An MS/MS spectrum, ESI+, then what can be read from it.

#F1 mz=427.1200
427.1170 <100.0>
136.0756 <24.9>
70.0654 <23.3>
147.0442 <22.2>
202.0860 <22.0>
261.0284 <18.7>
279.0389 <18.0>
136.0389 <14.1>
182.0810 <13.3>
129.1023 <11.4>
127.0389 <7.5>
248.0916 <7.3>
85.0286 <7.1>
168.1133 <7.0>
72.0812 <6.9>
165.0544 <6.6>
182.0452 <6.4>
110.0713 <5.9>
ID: By mass alone: 129.1023 C6H13N2O+, 110.0713 C5H8N3+, 85.0286 C4H5O2+, 72.0812 C4H10N+, 70.0654 C4H8N+. Possible markers: 110.0713 (histidine immonium), 70.0654 (proline immonium). Elutes at 64 s.
